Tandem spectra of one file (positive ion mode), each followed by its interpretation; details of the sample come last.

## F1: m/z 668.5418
Very strong (50-100%): 337.271 [C21H37O3+] | Strong (15-50%): 279.230 [C18H31O2+],353.266 [C21H37O4+],615.494 [C39H67O5+ (loss of 2 H2O + NH3)] | Medium (4-15%): 81.069 [C6H9+],95.085 [C7H11+],109.101 [C8H13+],113.095 [C7H13O+],123.116 [C9H15+],135.116 [C10H15+],147.116 [C11H15+],149.131 [C11H17+],243.209 [C18H27+],261.219 [C18H29O+],263.235 [C18H31O+],335.256 [C21H35O3+],633.504 [C39H69O6+ (loss of H2O + NH3)] | Weak (0-4%): 93.069,99.080,107.085,121.100,133.100,137.131,161.131,163.147,165.126,173.132,245.224,371.277
Interpretation: Tentative composition C39H74NO7+. Retention time: 8.5 min. CE 27.

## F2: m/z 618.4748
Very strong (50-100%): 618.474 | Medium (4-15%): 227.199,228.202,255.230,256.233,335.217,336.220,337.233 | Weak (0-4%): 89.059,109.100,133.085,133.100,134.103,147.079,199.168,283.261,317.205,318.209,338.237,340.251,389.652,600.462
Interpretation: Small ions: 133.100 C10H13+, 109.100 C8H13+, 89.059 C4H9O2+. Often a marker: 89.059 (polyethylene glycol unit); isomers are possible. No confident formula. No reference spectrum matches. Retention time: 8.5 min. CE 27.

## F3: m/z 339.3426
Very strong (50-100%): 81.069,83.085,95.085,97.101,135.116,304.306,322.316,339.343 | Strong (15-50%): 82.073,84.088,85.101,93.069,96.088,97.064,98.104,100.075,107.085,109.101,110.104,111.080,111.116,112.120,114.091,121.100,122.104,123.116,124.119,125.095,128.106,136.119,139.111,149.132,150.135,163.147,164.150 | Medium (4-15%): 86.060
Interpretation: Tentatively the lipid FA 22:1 amide (C22H43NO, [M+H]+). The selected precursor is its M+1 isotope peak. Retention time: 8.6 min. CE 27.

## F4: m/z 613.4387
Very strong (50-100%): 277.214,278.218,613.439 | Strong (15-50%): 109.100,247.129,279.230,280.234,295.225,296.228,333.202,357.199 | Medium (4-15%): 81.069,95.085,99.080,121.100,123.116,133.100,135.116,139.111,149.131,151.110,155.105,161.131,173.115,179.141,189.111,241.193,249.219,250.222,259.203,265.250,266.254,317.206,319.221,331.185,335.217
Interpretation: Small ions: 161.131 C12H17+, 149.131 C11H17+, 135.116 C10H15+, 133.100 C10H13+, 123.116 C9H15+, 121.100 C9H13+, 109.100 C8H13+, 95.085 C7H11+, 81.069 C6H9+. No confident formula. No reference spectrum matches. The spectrum may be mixed. Retention time: 8.6 min. CE 27.

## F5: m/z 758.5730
Very strong (50-100%): 279.230 [C18H31O2+] | Medium (4-15%): 81.069 [C6H9+],95.085 [C7H11+],97.101 [C7H13+],109.101 [C8H13+],121.100 [C9H13+],123.116 [C9H15+],135.116 [C10H15+],137.132 [C10H17+],147.116 [C11H15+],184.072 [C5H15NO4P+],189.111 [C9H17O4+],243.209 [C18H27+],261.219 [C18H29O+],265.251 [C18H33O+],297.240 [C18H33O3+],599.499 [C39H67O4+],617.509 [C39H69O5+] | Weak (0-4%): 125.095,133.100,139.111,149.132,151.147,155.105,161.131,163.147,165.126,171.101,173.116,173.131,185.116,195.137,209.152,223.168,247.240,337.271
Interpretation: Likely formula C42H80NO8P ([M+H]+, ion C42H81NO8P+). A better scan would help confirm this. Retention time: 8.5 min. CE 27.

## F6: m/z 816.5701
Very strong (50-100%): 184.072 [C5H15NO4P+] | Weak (0-4%): 86.096,124.999
Interpretation: Tentative composition C44H83NO10P+. Retention time: 8.5 min. CE 27.

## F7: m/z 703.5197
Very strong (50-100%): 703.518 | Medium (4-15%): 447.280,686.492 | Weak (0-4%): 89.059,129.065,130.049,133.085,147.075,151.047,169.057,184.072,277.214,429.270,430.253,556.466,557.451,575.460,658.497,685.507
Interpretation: Neutral losses: NH3 to 686.492, H2O to 685.507. Small ions: 147.075 C5H11N2O3+, 130.049 C5H8NO3+, 129.065 C5H9N2O2+, 89.059 C4H9O2+. Ranked ion formulas (unconfirmed): C36H71N4O9+ (100% of fragment height). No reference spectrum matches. Retention time: 8.5 min. CE 27.

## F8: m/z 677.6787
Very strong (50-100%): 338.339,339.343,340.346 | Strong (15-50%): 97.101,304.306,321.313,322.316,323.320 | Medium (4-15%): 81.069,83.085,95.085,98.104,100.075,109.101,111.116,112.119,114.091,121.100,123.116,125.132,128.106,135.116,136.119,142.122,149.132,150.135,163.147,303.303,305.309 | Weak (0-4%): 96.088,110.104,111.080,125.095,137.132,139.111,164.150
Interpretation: The ion at 339.343 would be the monomer if this is a proton-bound dimer. Small ions: 149.132 C11H17+, 135.116 C10H15+, 123.116 C9H15+, 121.100 C9H13+, 111.116 C8H15+, 109.101 C8H13+, 97.101 C7H13+, 95.085 C7H11+, 83.085 C6H11+, 81.069 C6H9+. No confident formula. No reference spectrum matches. Retention time: 8.6 min. CE 27.

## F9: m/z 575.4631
Very strong (50-100%): 277.214 [C18H29O2+],295.225 [C18H31O3+],557.453 [C36H61O4+ (loss of H2O)] | Strong (15-50%): 81.069 [C6H9+],93.069 [C7H9+],95.085 [C7H11+],97.101 [C7H13+],99.080 [C6H11O+],107.085 [C8H11+],109.101 [C8H13+],119.085 [C9H11+],121.100 [C9H13+],123.116 [C9H15+],125.095 [C8H13O+],133.100 [C10H13+],135.116 [C10H15+],147.116 [C11H15+],149.132 [C11H17+],151.111 [C10H15O+],161.131 [C12H17+],163.111 [C11H15O+],175.147 [C13H19+],189.111 [C9H17O4+],263.235 [C18H31O+],389.339 [C26H45O2+],461.359 [C29H49O4+],475.375 [C30H51O4+],539.443 [C36H59O3+ (loss of 2 H2O)] | Medium (4-15%): 83.085 [C6H11+],105.069 [C8H9+],179.142 [C12H19O+],259.203 [C18H27O+],291.230 [C19H31O2+],403.353 [C27H47O2+],407.328,457.365 [C30H49O3+]
Interpretation: Tentative composition C36H63O5+. A better scan would help confirm this. Retention time: 8.5 min. CE 27.

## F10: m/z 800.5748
Very strong (50-100%): 184.072 [C5H15NO4P+] | Weak (0-4%): 86.096,185.076
Interpretation: Tentative composition C44H83NO9P+. Retention time: 8.5 min. CE 27.

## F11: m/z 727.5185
Very strong (50-100%): 727.518 [C41H72N2NaO7+ precursor] | Medium (4-15%): 445.264 [C23H38N2NaO5+],710.491 [C41H69NNaO7+ (loss of NH3)] | Weak (0-4%): 130.049 [C5H8NO3+],142.019,147.075 [C5H11N2O3+],151.047 [C5H8N2NaO2+],169.057 [C5H10N2NaO3+],171.137 [C10H19O2+],227.199 [C14H27O2+],298.212 [C18H29NNaO+],406.398 [C25H53NNaO+],406.434,406.467,427.254 [C23H36N2NaO4+],428.234,429.270,447.280 [C23H40N2NaO5+],471.269 [C26H40NaO6+],577.104,580.467,581.449,599.461,709.507 [C41H70N2NaO6+ (loss of H2O)]
Interpretation: Tentative composition C41H72N2NaO7+. Retention time: 8.5 min. CE 27.

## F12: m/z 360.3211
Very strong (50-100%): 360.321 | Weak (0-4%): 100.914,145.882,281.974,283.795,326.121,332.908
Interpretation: Ion formula C22H43NNaO+; adduct and structure open. Another ion of the same compound would help confirm this. Retention time: 8.6 min. CE 27.

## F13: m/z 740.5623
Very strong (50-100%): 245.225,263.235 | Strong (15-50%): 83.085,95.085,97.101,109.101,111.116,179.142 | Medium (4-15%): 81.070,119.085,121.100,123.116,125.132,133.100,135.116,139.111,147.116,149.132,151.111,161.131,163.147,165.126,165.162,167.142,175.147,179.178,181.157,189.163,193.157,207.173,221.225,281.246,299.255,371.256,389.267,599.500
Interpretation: Small ions: 165.162 C12H21+, 163.147 C12H19+, 161.131 C12H17+, 149.132 C11H17+, 147.116 C11H15+, 135.116 C10H15+, 133.100 C10H13+, 125.132 C9H17+, 123.116 C9H15+, 121.100 C9H13+, 119.085 C9H11+, 111.116 C8H15+, 109.101 C8H13+, 97.101 C7H13+, 95.085 C7H11+, 83.085 C6H11+, 81.070 C6H9+. Ranked ion formulas (unconfirmed): C49H74NO4+ (100% of fragment height); C42H78NO9+ (100% of fragment height); C42H79NO7P+ (100% of fragment height). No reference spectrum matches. Retention time: 8.5 min. CE 27.

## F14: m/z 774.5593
Very strong (50-100%): 184.072 [C5H15NO4P+] | Weak (0-4%): 86.096,599.499,756.549
Interpretation: Likely the lipid PC 34:2;O (C42H80NO9P, [M+H]+). Retention time: 8.6 min. CE 27.

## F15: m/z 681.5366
Very strong (50-100%): 129.065 [C5H9N2O2+],130.049 [C5H8NO3+],147.075 [C5H11N2O3+],261.219 [C18H29O+] | Strong (15-50%): 84.044 [C4H6NO+],243.209 [C18H27+],279.230 [C18H31O2+],296.256 [C18H34NO2+],407.287 [C23H39N2O4+] | Medium (4-15%): 83.060 [C4H7N2+],95.085 [C7H11+],101.070 [C4H9N2O+],102.054 [C4H8NO2+],109.101 [C8H13+],121.100 [C9H13+],135.116 [C10H15+],149.131 [C11H17+],161.131 [C12H17+],163.147 [C12H19+],173.131 [C13H17+],177.163 [C13H21+],233.225 [C17H29+],278.245 [C18H32NO+],327.229 [C22H31O2+],344.256 [C22H34NO2+],362.266 [C22H36NO3+],372.250 [C23H34NO3+],380.277 [C22H38NO4+],389.278,390.261,425.299 [C23H41N2O5+],552.328,663.528 [C39H71N2O6+ (loss of H2O)] | Weak (0-4%): 123.116,187.147,408.271
Interpretation: Tentative composition C39H73N2O7+. Class: Carboxylic acids and derivatives. Retention time: 8.5 min. CE 27.

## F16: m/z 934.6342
Very strong (50-100%): 415.172 [C23H27O7+],471.235 [C27H35O7+],527.297 [C31H43O7+] | Strong (15-50%): 563.224,581.235 [C32H37O10+],619.286,675.349,731.411 | Medium (4-15%): 219.173 [C15H23O+],583.359 [C35H51O7+],637.297 [C36H45O10+],639.422 [C39H59O7+] | Weak (0-4%): 259.168,693.359,787.474
Interpretation: [M+NH4]+ of C56H84O10; best candidate, uncertain: CC(C)(C)c1cc(CCC(=O)OCC(CO)(COC(=O)CCc2cc(C(C)(C)C)c(O)c(C(C)(C)C)c2)COC(=O)CCc2cc(C(C)(C)C)c(O)c(C(C)(C)C)c2)cc(C(C)(C)C)c1O. Retention time: 8.6 min. CE 27.
Candidates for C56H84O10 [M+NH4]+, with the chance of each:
  CC(C)(C)c1cc(CCC(=O)OCC(CO)(COC(=O)CCc2cc(C(C)(C)C)c(O)c(C(C)(C)C)c2)COC(=O)CCc2cc(C(C)(C)C)c(O)c(C(C)(C)C)c2)cc(C(C)(C)C)c1O (0.70)
  something else (0.30)

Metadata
Species: Helicoverpa armigera
MS platform: Thermo Fusion Tribrid Orbitrap
Time: late response (48 h)
Treatment: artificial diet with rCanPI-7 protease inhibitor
Method: positive mode
Material: whole larvae
Medium: artificial diet
Run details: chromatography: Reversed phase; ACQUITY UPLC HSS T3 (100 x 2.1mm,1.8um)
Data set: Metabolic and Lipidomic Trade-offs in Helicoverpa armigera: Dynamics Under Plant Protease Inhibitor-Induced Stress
